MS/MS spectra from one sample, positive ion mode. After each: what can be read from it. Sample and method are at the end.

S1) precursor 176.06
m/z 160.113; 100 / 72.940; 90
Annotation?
Reads as inorganic or metal-containing ion. This scan alone may not settle the call. Estimated probability 0.78. tR 9.5 min.

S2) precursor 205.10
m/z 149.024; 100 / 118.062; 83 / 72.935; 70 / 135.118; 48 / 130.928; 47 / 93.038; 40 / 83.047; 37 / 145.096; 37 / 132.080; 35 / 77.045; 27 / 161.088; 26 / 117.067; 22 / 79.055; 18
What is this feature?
Reads as inorganic or metal-containing ion. This scan alone may not settle the call. Estimated probability 0.78. tR 9.8 min.

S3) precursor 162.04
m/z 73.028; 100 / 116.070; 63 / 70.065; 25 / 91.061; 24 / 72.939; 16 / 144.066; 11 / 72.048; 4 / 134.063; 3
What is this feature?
By mass alone: 73.028 C3H5O2+. tR 9.7 min.

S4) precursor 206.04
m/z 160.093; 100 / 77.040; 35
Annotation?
Reads as inorganic or metal-containing ion. This scan alone may not settle the call. Estimated probability 0.78. tR 9.8 min.

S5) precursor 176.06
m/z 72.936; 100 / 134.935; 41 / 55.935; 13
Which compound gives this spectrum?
Reads as inorganic or metal-containing ion. This scan alone may not settle the call. Estimated probability 0.78. tR 9.8 min.

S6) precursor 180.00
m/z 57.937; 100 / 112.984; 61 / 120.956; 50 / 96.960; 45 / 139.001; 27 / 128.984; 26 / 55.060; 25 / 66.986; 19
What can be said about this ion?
Reads as inorganic or metal-containing ion. This scan alone may not settle the call. Estimated probability 0.78. tR 9.7 min.

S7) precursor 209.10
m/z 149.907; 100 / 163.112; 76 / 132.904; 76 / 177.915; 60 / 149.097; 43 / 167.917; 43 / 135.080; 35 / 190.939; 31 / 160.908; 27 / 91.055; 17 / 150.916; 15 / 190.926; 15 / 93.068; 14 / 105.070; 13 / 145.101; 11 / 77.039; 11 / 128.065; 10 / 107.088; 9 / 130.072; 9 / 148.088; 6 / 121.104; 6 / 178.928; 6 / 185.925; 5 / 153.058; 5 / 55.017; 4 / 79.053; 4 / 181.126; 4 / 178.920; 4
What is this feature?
Reads as inorganic or metal-containing ion. This scan alone may not settle the call. Estimated probability 0.78. tR 9.6 min.

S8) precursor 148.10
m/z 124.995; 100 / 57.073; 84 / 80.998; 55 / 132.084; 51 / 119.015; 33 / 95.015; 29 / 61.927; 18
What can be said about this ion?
Reads as inorganic or metal-containing ion. This scan alone may not settle the call. Estimated probability 0.78. tR 9.9 min.

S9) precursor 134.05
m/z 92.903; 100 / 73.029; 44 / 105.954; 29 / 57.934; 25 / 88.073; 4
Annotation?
Reads as inorganic or metal-containing ion. This scan alone may not settle the call. Estimated probability 0.78. tR 9.6 min.

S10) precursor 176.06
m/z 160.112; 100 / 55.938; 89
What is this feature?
Reads as inorganic or metal-containing ion. This scan alone may not settle the call. Estimated probability 0.78. tR 9.9 min.

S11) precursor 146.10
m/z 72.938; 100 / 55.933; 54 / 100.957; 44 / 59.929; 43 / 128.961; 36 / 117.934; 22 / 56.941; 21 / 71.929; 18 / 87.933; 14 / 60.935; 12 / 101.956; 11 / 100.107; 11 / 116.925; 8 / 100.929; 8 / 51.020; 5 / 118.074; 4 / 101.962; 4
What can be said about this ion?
Reads as inorganic or metal-containing ion. Estimated probability 0.80. tR 9.8 min.

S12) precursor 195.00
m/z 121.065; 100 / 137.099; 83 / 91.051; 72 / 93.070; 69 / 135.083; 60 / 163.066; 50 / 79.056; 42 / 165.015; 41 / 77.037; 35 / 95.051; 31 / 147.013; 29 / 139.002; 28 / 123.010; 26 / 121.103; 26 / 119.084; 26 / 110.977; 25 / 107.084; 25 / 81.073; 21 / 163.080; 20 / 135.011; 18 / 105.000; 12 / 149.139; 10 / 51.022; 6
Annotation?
Unknown. tR 9.7 min.

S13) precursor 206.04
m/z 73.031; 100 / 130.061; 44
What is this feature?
Reads as inorganic or metal-containing ion. This scan alone may not settle the call. Estimated probability 0.78. tR 9.6 min.

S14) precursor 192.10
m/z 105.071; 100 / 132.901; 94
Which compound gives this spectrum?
Reads as inorganic or metal-containing ion. This scan alone may not settle the call. Estimated probability 0.78. tR 9.8 min.

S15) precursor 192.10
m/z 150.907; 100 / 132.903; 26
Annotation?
Reads as inorganic or metal-containing ion. This scan alone may not settle the call. Estimated probability 0.78. tR 9.8 min.

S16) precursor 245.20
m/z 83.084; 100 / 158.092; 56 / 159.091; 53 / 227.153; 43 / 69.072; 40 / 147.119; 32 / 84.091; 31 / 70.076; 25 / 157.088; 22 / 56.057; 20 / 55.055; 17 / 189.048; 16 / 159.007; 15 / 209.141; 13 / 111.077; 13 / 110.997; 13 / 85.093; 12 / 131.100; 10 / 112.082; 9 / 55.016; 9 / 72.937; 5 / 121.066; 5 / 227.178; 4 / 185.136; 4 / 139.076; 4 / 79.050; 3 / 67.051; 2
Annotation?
Reads as inorganic or metal-containing ion. This scan alone may not settle the call. Estimated probability 0.78. tR 9.7 min.

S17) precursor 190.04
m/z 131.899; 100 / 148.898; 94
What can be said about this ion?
Reads as inorganic or metal-containing ion. This scan alone may not settle the call. Estimated probability 0.78. tR 9.7 min.

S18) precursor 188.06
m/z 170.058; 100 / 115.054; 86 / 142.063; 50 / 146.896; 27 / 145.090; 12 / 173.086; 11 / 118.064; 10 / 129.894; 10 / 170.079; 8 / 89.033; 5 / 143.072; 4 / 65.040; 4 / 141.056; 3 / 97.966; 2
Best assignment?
Reads as inorganic or metal-containing ion. This scan alone may not settle the call. Estimated probability 0.78. tR 9.8 min.

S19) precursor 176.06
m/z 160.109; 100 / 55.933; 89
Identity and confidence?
Reads as inorganic or metal-containing ion. This scan alone may not settle the call. Estimated probability 0.78. tR 9.6 min.

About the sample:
Sample origin: Mus musculus
Mass spectrometer: ABI Sciex 5600 TripleTOF
Sample metadata: material: serum; treatment: none (chow diet); genotype: Ahr knockout (Ahr-/-); chromatography: Reversed phase; ACQUITY UPLC BEH C18 (100 x 2.1mm,1.7um)
Title: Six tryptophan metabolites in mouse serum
